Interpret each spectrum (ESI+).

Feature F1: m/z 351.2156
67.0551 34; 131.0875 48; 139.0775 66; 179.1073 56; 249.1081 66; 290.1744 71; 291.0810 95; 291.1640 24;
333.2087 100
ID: The ion is C20H31O5+. Retention time: 33 s.

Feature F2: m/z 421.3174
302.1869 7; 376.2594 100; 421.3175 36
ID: Mass differences fit C2H7N to 376.2594. Ranked ion formulas (unconfirmed): C23H41N4O3+, score 0.12. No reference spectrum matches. Retention time: 41 s.

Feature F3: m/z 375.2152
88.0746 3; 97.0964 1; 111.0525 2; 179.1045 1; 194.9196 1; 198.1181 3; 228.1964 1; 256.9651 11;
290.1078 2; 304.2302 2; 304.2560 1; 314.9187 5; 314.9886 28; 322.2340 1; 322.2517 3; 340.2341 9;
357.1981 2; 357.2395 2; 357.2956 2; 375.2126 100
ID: Best ion formula, uncertain: C20H32NaO5+. This ion alone may not settle the call. Retention time: 33 s.

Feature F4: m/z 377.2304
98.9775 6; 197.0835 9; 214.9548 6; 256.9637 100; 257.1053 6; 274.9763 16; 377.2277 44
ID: Best ion formula, uncertain: C20H34NaO5+. This ion alone may not settle the call. Some main peaks are unassigned, so the spectrum may be mixed. Retention time: 34 s.

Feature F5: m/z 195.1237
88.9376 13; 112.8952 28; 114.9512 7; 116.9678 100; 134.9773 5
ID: Reads as inorganic or metal-containing ion. (p = 0.80). Retention time: 24 s.

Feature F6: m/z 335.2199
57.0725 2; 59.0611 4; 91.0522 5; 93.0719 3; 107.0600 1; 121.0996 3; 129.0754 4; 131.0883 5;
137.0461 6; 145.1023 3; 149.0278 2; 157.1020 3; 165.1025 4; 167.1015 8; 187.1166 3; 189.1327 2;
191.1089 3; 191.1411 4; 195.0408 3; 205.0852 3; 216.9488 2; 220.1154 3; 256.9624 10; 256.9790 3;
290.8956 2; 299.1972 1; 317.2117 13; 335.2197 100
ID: The ion is C20H31O4+. Possibly formed in the source. Retention time: 33 s.

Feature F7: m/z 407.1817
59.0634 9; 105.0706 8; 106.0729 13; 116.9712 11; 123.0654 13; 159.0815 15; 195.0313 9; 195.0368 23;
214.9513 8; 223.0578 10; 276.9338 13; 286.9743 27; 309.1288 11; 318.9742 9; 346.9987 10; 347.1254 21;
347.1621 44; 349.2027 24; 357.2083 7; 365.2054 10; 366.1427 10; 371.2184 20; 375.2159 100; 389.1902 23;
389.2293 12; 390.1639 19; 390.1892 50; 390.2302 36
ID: Mass differences fit C2H4O2 to 347.1621. By mass alone: 105.0706 C8H9+. No confident formula. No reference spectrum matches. Retention time: 32 s.

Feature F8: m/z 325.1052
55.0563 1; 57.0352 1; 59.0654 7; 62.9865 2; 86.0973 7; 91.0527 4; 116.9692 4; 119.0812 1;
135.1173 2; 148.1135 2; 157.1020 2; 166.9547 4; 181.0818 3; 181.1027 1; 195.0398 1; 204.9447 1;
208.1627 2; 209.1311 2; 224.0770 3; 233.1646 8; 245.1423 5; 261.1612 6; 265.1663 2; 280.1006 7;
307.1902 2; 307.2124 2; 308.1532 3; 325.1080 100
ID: By mass alone: 157.1020 C12H13+, 148.1135 C10H14N+, 135.1173 C10H15+, 119.0812 C4H11N2O2+, 86.0973 C5H12N+. No confident formula. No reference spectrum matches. Retention time: 30 s.

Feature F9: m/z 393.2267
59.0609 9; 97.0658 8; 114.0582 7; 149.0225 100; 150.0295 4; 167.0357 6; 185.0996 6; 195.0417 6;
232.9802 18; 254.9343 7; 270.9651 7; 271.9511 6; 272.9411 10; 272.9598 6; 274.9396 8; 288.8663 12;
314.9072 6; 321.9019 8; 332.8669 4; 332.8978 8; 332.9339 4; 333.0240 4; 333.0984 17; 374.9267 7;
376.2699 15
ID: Best ion formula, uncertain: C22H33O6+. (p = 0.68). Retention time: 7 s.
Assigned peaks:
  149.0225: C8H5O3+
  97.0658: C6H9O+

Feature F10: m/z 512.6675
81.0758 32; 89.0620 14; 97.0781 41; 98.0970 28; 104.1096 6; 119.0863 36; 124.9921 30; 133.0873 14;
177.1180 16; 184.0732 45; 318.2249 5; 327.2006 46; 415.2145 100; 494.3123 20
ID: By mass alone: 119.0863 C9H11+, 98.0970 C6H12N+. No confident formula. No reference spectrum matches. Retention time: 41 s.

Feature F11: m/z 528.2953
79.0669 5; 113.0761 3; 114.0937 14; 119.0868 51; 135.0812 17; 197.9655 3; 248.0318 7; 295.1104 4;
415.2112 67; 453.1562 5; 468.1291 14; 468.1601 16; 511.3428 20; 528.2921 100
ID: By mass alone: 135.0812 C9H11O+, 119.0868 C9H11+. No confident formula. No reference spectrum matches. Retention time: 41 s.

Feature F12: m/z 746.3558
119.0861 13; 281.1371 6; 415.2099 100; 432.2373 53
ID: By mass alone: 119.0861 C9H11+. Ranked ion formulas (unconfirmed): C35H56NO16+, score 0.19. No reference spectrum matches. Retention time: 44 s.

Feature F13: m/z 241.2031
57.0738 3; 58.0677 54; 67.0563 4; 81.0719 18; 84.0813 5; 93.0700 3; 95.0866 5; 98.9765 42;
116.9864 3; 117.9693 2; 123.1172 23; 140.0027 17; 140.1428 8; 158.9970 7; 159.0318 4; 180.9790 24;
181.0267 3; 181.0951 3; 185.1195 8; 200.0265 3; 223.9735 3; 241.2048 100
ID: By mass alone: 140.1428 C9H18N+, 84.0813 C5H10N+. No confident formula. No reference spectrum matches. Retention time: 33 s.

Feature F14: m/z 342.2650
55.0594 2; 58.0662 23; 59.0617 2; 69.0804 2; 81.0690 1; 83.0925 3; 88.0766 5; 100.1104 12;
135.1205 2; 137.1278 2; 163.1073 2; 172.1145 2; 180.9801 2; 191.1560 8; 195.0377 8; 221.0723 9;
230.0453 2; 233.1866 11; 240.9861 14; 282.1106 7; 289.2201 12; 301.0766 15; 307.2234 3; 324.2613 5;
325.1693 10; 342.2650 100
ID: By mass alone: 88.0766 C4H10NO+, 58.0662 C3H8N+. No confident formula. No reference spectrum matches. Retention time: 36 s.

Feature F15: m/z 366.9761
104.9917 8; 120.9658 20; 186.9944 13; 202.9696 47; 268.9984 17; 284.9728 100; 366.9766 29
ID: Reads as inorganic or metal-containing ion. (p = 0.80). Retention time: 26 s.

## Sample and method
Organism: Homo sapiens
Method: positive mode QTOF
Strain: Huh-7
Material: cultured liver cells
Data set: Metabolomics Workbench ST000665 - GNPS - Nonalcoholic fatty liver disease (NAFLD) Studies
